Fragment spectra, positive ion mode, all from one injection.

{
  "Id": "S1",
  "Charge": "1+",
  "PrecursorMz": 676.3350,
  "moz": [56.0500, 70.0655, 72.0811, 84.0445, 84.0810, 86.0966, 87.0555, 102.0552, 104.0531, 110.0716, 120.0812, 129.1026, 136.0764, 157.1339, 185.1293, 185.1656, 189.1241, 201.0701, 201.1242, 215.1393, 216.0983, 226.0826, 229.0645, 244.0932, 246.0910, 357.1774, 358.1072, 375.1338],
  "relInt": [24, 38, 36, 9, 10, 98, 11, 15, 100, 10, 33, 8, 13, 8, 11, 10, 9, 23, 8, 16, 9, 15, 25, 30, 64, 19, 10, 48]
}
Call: Ion C28H50N7O10S+, likely [M+H]+ of C28H49N7O10S; structure open. Likely class: Carboxylic acids and derivatives. Estimated probability 0.89. tR 141 s.

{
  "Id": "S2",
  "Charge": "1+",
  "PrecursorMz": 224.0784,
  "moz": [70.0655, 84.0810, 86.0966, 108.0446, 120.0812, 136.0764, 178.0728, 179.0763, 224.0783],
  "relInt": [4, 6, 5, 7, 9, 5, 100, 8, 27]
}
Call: Losses from the precursor: CH2O2 to 178.0728. Tentatively N2-Carboxyethyl-guanine, O=C(O)CCNc1nc2nc[nH]c2c(=O)[nH]1 or a related isomer (C8H9N5O3, [M+H]+). Estimated probability 0.56. tR 27 s.
Structure candidates for C8H9N5O3 [M+H]+, most likely first: 2-[(6-oxo-1,7-dihydropurin-2-yl)amino]propanoic acid, CC(Nc1nc2nc[nH]c2c(=O)[nH]1)C(=O)O: 0.30 | N2-Carboxyethyl-guanine, O=C(O)CCNc1nc2nc[nH]c2c(=O)[nH]1: 0.24 | not listed: 0.46

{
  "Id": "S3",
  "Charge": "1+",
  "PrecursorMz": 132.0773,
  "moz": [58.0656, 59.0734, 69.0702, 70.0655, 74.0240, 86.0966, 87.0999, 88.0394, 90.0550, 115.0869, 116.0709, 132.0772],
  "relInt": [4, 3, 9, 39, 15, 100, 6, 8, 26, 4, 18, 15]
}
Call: Ion formula C4H10N3O2+; adduct and structure open. tR 17 s.

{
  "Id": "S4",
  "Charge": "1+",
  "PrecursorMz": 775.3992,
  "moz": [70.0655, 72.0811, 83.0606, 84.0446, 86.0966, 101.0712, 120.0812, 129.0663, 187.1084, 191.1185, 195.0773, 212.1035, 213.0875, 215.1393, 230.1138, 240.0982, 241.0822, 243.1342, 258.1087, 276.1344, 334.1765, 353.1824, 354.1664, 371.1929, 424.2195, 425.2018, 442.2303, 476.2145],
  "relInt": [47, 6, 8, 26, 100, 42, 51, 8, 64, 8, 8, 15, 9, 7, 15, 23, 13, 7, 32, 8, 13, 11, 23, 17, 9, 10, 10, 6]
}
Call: Ion C36H55N8O11+, likely [M+H]+ of C36H54N8O11; structure open. Likely class: Polypeptides. Estimated probability 0.87. tR 165 s.
Structure candidates for C36H54N8O11 [M+H]+, most likely first: CC(C)CC(NC(=O)C(CCC(=O)O)NC(=O)C(N)CCC(N)=O)C(=O)NC(C)C(=O)NC(Cc1ccccc1)C(=O)N1CCCC1C(=O)NC(C)C(=O)O (in silico): 0.11 | not listed: 0.89

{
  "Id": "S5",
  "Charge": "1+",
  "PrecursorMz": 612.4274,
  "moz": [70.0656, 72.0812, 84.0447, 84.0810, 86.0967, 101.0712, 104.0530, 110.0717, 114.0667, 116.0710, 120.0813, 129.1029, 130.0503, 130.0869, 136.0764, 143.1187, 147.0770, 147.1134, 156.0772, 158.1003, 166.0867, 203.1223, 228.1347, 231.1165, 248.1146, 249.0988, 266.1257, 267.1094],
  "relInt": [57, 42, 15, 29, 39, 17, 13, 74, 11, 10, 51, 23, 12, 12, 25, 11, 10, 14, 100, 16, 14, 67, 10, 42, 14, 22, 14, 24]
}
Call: By mass alone: 156.0772 C6H10N3O2+, 110.0717 C5H8N3+, 70.0656 C4H8N+. Formula: undetermined. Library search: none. tR 34 s.

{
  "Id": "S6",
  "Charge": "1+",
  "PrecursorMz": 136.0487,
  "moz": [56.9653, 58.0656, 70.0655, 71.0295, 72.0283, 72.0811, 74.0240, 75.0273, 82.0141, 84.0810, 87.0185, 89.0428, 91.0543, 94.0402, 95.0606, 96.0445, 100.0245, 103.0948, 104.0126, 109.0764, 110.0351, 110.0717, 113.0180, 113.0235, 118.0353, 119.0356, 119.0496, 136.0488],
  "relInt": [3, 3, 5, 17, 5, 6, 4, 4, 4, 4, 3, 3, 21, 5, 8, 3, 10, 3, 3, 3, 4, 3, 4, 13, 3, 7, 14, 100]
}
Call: By mass alone: 110.0351 C4H4N3O+, 94.0402 C4H4N3+, 74.0240 C2H4NO2+. Formula: undetermined. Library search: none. tR 16 s.

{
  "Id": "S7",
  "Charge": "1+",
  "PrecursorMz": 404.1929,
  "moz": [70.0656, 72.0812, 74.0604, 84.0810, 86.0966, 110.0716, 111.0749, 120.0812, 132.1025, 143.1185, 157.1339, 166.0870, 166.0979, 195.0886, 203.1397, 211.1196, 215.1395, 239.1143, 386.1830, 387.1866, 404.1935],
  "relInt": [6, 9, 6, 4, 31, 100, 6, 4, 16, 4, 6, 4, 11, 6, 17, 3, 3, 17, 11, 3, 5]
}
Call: Losses from the precursor: H2O to 386.1830. Tentatively CC(O)C(NC(=O)C(N)Cc1cnc[nH]1)C(=O)NC(Cc1ccccc1)C(=O)O or a related isomer (C19H25N5O5, [M+H]+). Likely class: Polypeptides. Estimated probability 0.62. tR 36 s.
Structure candidates for C19H25N5O5 [M+H]+, most likely first: CC(O)C(NC(=O)C(N)Cc1cnc[nH]1)C(=O)NC(Cc1ccccc1)C(=O)O: 0.62 | not listed: 0.38

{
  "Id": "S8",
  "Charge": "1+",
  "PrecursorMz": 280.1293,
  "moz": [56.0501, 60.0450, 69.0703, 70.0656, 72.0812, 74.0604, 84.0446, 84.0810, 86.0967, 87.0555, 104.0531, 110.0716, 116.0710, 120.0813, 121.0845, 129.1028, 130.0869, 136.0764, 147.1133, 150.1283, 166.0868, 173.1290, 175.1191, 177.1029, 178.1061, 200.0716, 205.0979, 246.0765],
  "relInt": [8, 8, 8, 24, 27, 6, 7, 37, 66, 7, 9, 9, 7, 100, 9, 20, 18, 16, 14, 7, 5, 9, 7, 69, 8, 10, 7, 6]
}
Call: Tentatively asparaginyl-phenylalanine, NC(=O)CC(N)C(=O)NC(Cc1ccccc1)C(=O)O or a related isomer (C13H17N3O4, [M+H]+). Likely class: Carboxylic acids and derivatives. Estimated probability 0.68. tR 57 s.
Structure candidates for C13H17N3O4 [M+H]+, most likely first: asparaginyl-phenylalanine, NC(=O)CC(N)C(=O)NC(Cc1ccccc1)C(=O)O: 0.68 | not listed: 0.32

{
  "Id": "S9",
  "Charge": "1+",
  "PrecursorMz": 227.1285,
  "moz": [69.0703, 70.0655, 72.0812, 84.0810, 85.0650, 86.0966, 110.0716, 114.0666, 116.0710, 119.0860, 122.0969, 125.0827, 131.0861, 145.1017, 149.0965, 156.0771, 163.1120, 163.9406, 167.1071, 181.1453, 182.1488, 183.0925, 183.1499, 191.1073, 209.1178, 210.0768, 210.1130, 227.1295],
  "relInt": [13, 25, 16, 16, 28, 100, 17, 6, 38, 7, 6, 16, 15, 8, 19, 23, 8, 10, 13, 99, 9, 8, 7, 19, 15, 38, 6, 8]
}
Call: Losses from the precursor: H2O to 209.1178, 2 H2O to 191.1073, C2H4O2 to 167.1071. By mass alone: 86.0966 C5H12N+, 85.0650 C5H9O+, 70.0655 C4H8N+. Formula: undetermined. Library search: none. tR 86 s.

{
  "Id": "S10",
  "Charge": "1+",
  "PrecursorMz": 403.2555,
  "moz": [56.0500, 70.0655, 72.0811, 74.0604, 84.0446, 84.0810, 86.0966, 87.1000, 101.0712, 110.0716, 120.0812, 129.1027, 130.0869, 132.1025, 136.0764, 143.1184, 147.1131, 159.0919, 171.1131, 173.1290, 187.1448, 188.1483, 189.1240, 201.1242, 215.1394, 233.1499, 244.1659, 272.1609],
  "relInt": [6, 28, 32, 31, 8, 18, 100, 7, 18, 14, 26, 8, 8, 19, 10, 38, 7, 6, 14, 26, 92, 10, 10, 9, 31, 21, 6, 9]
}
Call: Ion C18H35N4O6+, likely [M+H]+ of C18H34N4O6; structure open. Estimated probability 0.89. tR 141 s.

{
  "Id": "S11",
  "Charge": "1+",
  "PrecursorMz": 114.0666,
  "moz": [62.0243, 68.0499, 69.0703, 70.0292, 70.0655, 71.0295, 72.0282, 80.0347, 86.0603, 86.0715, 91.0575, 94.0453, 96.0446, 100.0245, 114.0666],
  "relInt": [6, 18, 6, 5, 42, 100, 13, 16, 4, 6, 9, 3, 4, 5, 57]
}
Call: Ion formula probably C4H8N3O+. The call may need more than this one scan. tR 127 s.

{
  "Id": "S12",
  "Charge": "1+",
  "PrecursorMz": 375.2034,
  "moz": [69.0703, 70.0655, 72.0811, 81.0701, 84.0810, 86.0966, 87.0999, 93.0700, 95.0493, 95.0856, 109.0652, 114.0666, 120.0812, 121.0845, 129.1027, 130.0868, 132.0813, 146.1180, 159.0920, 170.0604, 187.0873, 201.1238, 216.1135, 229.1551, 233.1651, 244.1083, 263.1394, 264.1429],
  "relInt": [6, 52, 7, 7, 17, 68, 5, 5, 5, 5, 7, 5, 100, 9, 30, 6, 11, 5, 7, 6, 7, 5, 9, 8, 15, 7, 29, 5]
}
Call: Ion formula probably C19H27N4O4+. Estimated probability 0.53. tR 161 s.

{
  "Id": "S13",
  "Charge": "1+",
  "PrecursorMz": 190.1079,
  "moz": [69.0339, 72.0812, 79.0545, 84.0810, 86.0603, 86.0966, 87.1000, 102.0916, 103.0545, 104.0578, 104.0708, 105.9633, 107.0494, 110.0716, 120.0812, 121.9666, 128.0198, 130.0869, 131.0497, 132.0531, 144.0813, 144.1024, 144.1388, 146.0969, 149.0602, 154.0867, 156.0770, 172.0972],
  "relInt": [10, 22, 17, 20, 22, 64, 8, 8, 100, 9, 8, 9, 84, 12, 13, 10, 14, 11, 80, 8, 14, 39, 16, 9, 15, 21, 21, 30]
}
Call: Losses from the precursor: H2O to 172.0972, 2 H2O to 154.0867, CH2O2 to 144.1024, C2H4O2 to 130.0869. Peaks explained: 107.0494 C7H7O+, 86.0966 C5H12N+. Ion formula C8H16NO4+; adduct and structure open. Estimated probability 0.91. tR 31 s.

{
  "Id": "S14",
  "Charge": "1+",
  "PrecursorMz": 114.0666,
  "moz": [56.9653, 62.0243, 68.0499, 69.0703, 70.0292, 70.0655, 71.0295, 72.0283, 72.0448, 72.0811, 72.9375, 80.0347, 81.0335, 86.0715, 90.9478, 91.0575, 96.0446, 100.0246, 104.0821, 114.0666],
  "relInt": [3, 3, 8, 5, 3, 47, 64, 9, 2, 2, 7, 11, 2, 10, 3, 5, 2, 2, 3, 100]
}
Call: Losses from the precursor: CO to 86.0715. Ion formula probably C4H8N3O+. The call may need more than this one scan. tR 46 s.

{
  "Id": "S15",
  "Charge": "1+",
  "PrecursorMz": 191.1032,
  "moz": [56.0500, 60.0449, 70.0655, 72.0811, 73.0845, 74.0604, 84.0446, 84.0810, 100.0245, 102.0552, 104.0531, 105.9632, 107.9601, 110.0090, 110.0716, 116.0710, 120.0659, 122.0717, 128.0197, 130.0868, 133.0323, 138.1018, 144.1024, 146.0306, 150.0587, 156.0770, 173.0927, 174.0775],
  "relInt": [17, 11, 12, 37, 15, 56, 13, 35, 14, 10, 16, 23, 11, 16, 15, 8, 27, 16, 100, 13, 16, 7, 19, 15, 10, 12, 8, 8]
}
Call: Fragment formulas: 84.0810 C5H10N+, 74.0604 C3H8NO+, 72.0811 C4H10N+. Ion formula probably C7H15N2O4+. tR 20 s.

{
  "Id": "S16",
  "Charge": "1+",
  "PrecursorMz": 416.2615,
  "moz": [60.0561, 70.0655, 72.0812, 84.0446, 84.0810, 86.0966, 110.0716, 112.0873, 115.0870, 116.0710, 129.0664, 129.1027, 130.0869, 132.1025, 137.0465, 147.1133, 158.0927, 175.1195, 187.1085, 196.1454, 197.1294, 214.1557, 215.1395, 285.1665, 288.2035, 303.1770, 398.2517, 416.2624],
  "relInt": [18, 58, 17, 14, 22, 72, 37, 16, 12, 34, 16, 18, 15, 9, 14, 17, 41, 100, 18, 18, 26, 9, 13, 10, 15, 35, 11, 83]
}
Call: Losses from the precursor: H2O to 398.2517. Fragments: 175.1195 C6H15N4O2+, 158.0927 C6H12N3O2+, 86.0966 C5H12N+, 70.0655 C4H8N+. Ion formula probably C17H34N7O5+. Estimated probability 0.66. tR 22 s.

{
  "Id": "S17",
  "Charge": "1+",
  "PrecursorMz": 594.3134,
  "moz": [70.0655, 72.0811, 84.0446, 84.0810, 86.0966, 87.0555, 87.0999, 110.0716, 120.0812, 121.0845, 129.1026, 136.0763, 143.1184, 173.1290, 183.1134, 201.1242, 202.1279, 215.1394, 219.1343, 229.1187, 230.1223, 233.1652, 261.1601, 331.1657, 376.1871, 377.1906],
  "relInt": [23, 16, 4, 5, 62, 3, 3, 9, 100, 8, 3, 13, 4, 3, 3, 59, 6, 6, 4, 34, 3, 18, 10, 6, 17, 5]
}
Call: Peaks explained: 229.1187 C10H17N2O4+, 201.1242 C9H17N2O3+, 120.0812 C8H10N+, 86.0966 C5H12N+. Tentatively CC(C)CC(NC(=O)C(NC(=O)C(N)CCC(=O)O)C(C)C)C(=O)NC(Cc1ccccc1)C(=O)NC(CO)C(=O)O or a related isomer (C28H43N5O9, [M+H]+). Estimated probability 0.53. tR 160 s.

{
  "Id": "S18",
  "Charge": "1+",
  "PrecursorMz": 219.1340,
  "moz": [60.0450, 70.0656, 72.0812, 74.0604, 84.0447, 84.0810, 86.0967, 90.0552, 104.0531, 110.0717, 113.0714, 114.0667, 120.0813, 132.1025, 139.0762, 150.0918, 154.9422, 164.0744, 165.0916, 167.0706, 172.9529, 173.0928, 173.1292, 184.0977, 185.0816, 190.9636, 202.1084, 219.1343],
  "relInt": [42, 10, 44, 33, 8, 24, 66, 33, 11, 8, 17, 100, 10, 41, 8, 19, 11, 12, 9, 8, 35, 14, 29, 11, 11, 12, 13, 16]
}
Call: Losses from the precursor: NH3 to 202.1084, H2O + NH3 to 184.0977, CH2O2 to 173.1292, C2H6O to 173.0928. Assigned ions: 86.0967 C5H12N+, 72.0812 C4H10N+, 60.0450 C2H6NO+. Ion formula C9H19N2O4+; adduct and structure open. Likely class: Carboxylic acids and derivatives. Estimated probability 0.98. tR 47 s.
Structure candidates for C9H18N2O4 [M+H]+, most likely first: Ser-Ile, CCC(C)C(NC(=O)C(N)CO)C(=O)O: 0.15 | Serylleucine, CC(C)CC(NC(=O)C(N)CO)C(=O)O: 0.11 | not listed: 0.74

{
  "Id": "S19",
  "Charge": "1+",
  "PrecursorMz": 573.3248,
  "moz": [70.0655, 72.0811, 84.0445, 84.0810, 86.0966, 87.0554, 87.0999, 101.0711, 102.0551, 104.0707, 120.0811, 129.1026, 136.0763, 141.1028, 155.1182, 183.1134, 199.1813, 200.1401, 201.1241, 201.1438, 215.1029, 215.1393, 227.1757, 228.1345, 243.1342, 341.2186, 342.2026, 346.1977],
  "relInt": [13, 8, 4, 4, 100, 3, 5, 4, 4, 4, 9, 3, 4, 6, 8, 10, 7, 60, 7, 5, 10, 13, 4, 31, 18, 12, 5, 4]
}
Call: Ion formula probably C25H45N6O9+. Estimated probability 0.77. tR 150 s.

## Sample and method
Organism or sample type: Mus musculus
MS platform: Q-Exactive
Preparation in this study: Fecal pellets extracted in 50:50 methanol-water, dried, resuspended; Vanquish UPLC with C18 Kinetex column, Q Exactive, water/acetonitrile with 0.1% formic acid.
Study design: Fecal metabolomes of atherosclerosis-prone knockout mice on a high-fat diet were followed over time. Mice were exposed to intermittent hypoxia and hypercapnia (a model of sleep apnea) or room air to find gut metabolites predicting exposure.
Material: feces
Dataset: assorted dataset
